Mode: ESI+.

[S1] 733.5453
86.0963:13[C5H12N+] 104.1070:16[C5H14NO+] 184.0732:100[C5H15NO4P+] 550.4802:5 674.4740:25[C36H69NO8P+] 733.5482:19[precursor]
ID: Ion formula probably C39H78N2O8P+. Estimated probability 0.60. tR 832 s.

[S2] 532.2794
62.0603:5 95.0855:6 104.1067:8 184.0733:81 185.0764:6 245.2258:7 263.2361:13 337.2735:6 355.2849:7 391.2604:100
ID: Losses from the precursor: C2H8NO4P to 391.2604. Fragments with one fitting formula: 104.1067 C5H14NO+, 95.0855 C7H11+, 62.0603 C2H8NO+. No formula scored well. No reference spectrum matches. tR 835 s.

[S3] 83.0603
55.0546:5 56.0498:100[C3H6N+] 83.0603:58[precursor]
ID: Likely formula C4H6N2 ([M+H]+, ion C4H7N2+). Likely class: Azoles. A better scan would help confirm this. Estimated probability 0.92. tR 836 s.
Candidates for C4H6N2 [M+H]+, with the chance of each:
Fomepizole, Cc1cn[nH]c1: 0.35
1-Methylimidazole, Cn1ccnc1: 0.07
4-methylimidazole, Cc1cnc[nH]1: 0.06
not listed: 0.52

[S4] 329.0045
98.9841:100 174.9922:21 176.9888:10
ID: Formula candidates: C8H11Cl2N4O6+ (74% of fragment height). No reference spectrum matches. tR 836 s.

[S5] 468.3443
57.0701:7[C4H9+] 62.0602:22[C2H8NO+] 69.0699:5[C5H9+] 71.0855:7[C5H11+] 75.0440:14[C3H7O2+] 83.0855:6[C6H11+] 97.1011:6[C7H13+] 184.0733:100[C5H15NO4P+] 185.0769:6 425.3032:8[C21H46O6P+]
ID: Probably LPE O-18:0, C23H50NO6P, as [M+H]+. Estimated probability 0.83. tR 836 s.

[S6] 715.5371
72.0808:6[C4H10N+] 72.9403:4 86.0963:35[C5H12N+] 104.1069:26[C5H14NO+] 184.0732:48[C5H15NO4P+] 276.2324:4[C18H30NO+] 280.2631:4[C18H34NO+] 532.4716:10[C34H62NO3+] 656.4641:69[C36H67NO7P+] 715.5372:100[precursor]
ID: A weak lead: SM 34:3;O3, C39H75N2O7P, [M+H]+. Estimated probability 0.57. tR 837 s.

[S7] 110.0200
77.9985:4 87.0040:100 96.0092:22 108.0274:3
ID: Probably not a sample metabolite as such: magnesium adduct ion, MgC2H4N3O+. Estimated probability 0.92. tR 839 s.

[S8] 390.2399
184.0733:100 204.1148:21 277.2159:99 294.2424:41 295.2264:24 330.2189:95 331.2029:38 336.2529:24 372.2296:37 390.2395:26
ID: Losses from the precursor: H2O to 372.2296, C2H4O2 to 330.2189. Formula candidates: C19H37NO5P+ (95% of fragment height); C24H33NNaO2+ (95% of fragment height). The first would be C19H36NO5P as [M+H]+. Assuming C19H37NO5P+: fragments: 372.2296 C19H35NO4P+, 331.2029 C17H32O4P+, 330.2189 C17H33NO3P+, 294.2424 C18H32NO2+, 277.2159 C18H29O2+, 184.0733 C5H15NO4P+. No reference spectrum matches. tR 841 s.

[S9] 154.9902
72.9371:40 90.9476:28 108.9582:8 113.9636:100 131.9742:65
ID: Reads as inorganic or metal-containing ion. Estimated probability 0.80. tR 841 s.

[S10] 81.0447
54.0342:100[C3H4N+] 79.0544:9 81.0447:45[precursor]
ID: Likely formula C4H4N2 ([M+H]+, ion C4H5N2+). A better scan would help confirm this. Estimated probability 0.84. tR 845 s.
Candidates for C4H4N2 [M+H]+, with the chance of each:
Pyridazine, c1ccnnc1: 0.41
Pyrimidine, c1cncnc1: 0.08
Pyrazine, c1cnccn1: 0.06
not listed: 0.45

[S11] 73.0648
53.0390:6 55.0546:100[C4H7+] 56.0498:18 65.1119:3 73.0648:30[precursor]
ID: Likely formula C4H8O ([M+H]+, ion C4H9O+). Likely class: Organooxygen compounds. Estimated probability 0.95. tR 845 s.
Candidates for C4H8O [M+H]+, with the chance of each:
2-methylpropanal, CC(C)C=O: 0.29
Butanone, CCC(C)=O: 0.16
Butanal, CCCC=O: 0.14
not listed: 0.41

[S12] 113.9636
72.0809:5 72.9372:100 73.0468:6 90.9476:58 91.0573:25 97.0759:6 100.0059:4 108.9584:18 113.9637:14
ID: Probably not a sample metabolite as such: iron adduct ion, FeC2H4NO+. Estimated probability 0.97. tR 846 s.

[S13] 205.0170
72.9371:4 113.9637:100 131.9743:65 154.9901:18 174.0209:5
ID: Reads as inorganic or metal-containing ion. Estimated probability 0.80. tR 847 s.

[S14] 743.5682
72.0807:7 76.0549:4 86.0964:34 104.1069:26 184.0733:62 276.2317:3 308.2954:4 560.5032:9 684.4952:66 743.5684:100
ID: Losses from the precursor: C3H9N to 684.4952. Formula candidates: C41H80N2O7P+ (91% of fragment height). The first would be C41H79N2O7P as [M+H]+. Assuming C41H80N2O7P+: assigned ions: 684.4952 C38H71NO7P+, 560.5032 C36H66NO3+, 308.2954 C20H38NO+, 276.2317 C18H30NO+, 184.0733 C5H15NO4P+, 104.1069 C5H14NO+, 86.0964 C5H12N+, 72.0807 C4H10N+. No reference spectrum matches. tR 848 s.

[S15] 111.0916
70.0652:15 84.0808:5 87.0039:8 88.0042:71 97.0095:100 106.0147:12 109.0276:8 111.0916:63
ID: The ion is C6H11N2+. A better scan would help confirm this. Much of the strong signal is not assigned to this ion. tR 848 s.

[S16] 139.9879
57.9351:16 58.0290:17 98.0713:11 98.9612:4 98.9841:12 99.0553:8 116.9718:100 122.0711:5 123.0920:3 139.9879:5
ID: Reads as inorganic or metal-containing ion. Estimated probability 0.80. tR 849 s.

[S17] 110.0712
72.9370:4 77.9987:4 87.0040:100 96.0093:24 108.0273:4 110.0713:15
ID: Ion formula probably C5H8N3+. A better scan would help confirm this. Much of the strong signal is not assigned to this ion. tR 850 s.

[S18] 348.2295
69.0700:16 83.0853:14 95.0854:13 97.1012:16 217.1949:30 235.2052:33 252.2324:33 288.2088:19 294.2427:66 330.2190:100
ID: Losses from the precursor: H2O to 330.2190, C2H4O2 to 288.2088. Fragments with one fitting formula: 97.1012 C7H13+, 95.0854 C7H11+, 83.0853 C6H11+, 69.0700 C5H9+. No formula scored well. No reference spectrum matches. tR 850 s.

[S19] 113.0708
54.0341:4[C3H4N+] 69.0447:40[C3H5N2+] 70.0653:13[C4H8N+] 71.0604:5[C3H7N2+] 72.0446:4[C3H6NO+] 81.0447:6[C4H5N2+] 83.0603:4[C4H7N2+] 96.0805:17 99.0059:7 113.0708:100[precursor]
ID: Likely formula C5H8N2O ([M+H]+, ion C5H9N2O+). Estimated probability 0.75. tR 850 s.

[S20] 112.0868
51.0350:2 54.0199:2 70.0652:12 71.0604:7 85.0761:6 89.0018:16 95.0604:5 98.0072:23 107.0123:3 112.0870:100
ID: The ion is C5H10N3+. tR 851 s.

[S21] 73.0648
52.3310:3 53.0387:4 55.0545:100[C4H7+] 56.0497:10 70.9642:3 73.0647:25[precursor]
ID: Likely formula C4H8O ([M+H]+, ion C4H9O+). A better scan would help confirm this. Estimated probability 0.74. tR 852 s.
Candidates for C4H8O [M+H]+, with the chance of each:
2-methylpropanal, CC(C)C=O: 0.33
Butanone, CCC(C)=O: 0.12
Butanal, CCCC=O: 0.08
not listed: 0.47

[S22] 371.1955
92.0815:6 109.1016:3 134.0540:3 184.0735:12 230.1684:3 313.2560:5 320.9595:4 335.2183:100[C18H32NaO4+] 340.0049:4 371.1956:89[precursor]
ID: The ion is C18H33ClNaO4+. A better scan would help confirm this. Estimated probability 0.90. tR 852 s.

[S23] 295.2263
67.0542:10[C5H7+] 71.0856:15[C5H11+] 81.0697:10[C6H9+] 85.1010:8[C6H13+] 99.0803:20[C6H11O+] 121.1011:8[C9H13+] 125.0959:10[C8H13O+] 151.1115:10[C10H15O+] 277.2161:68[C18H29O2+] 295.2260:100[precursor]
ID: Likely formula C18H30O3 ([M+H]+, ion C18H31O3+). Likely class: Fatty Acyls. Estimated probability 0.92. tR 854 s.

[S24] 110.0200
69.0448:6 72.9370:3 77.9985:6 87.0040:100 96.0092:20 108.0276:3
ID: Probably not a sample metabolite as such: magnesium adduct ion, MgC2H4N3O+. A better scan would help confirm this. Estimated probability 0.90. tR 860 s.

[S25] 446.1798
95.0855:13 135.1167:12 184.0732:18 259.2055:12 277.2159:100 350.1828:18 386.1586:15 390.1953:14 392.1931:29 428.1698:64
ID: Ion formula probably C20H37Cl3NO3+. The selected precursor is its M+2 isotope peak. Estimated probability 0.58. tR 862 s.

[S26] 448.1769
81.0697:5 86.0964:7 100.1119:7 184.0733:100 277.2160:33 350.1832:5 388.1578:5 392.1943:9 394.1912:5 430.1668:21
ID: Losses from the precursor: H2O to 430.1668. Fragments with one fitting formula: 100.1119 C6H14N+, 86.0964 C5H12N+, 81.0697 C6H9+. No formula scored well. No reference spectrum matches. tR 863 s.

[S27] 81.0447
54.0342:100[C3H4N+] 79.0543:10 81.0448:47[precursor]
ID: Likely formula C4H4N2 ([M+H]+, ion C4H5N2+). A better scan would help confirm this. Estimated probability 0.85. tR 866 s.
Candidates, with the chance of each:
Pyrimidine, c1cncnc1 as [M+H]+: 0.31
1H-imidazol-5-ylmethanol, OCc1cnc[nH]1 as [M+H-H2O]+: 0.06
Pyrazine, c1cnccn1 as [M+H]+: 0.03
not listed: 0.60

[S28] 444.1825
184.0732:27[C6H15ClNO3+] 259.2052:23 277.2162:100 348.1851:25[C18H32Cl2NO+] 367.3371:15 384.1622:41[C18H33Cl3NO+] 385.3462:44 390.1959:45[C20H34Cl2NO2+] 398.1773:14[C19H35Cl3NO+] 426.1723:83[C20H35Cl3NO2+]
ID: Ion formula probably C20H37Cl3NO3+. Estimated probability 0.78. tR 869 s.

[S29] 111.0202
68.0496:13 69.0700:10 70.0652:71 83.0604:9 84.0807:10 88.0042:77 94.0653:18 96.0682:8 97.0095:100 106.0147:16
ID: No formula scored well. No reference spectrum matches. tR 873 s.

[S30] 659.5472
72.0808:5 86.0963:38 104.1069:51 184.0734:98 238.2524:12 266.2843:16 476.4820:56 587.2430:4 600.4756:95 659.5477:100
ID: Losses from the precursor: C3H9N to 600.4756. Formula candidates: C37H76N2O5P+ (80% of fragment height). The first would be C37H75N2O5P as [M+H]+. Assuming C37H76N2O5P+: assigned ions: 600.4756 C34H67NO5P+, 476.4820 C32H62NO+, 266.2843 C18H36N+, 238.2524 C16H32N+, 184.0734 C5H15NO4P+, 104.1069 C5H14NO+, 86.0963 C5H12N+, 72.0808 C4H10N+. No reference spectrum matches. tR 874 s.

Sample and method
Species: Homo sapiens
Run details: material: serum; method: LC-MS/MS positive, data-dependent MS2 setting IE0
Data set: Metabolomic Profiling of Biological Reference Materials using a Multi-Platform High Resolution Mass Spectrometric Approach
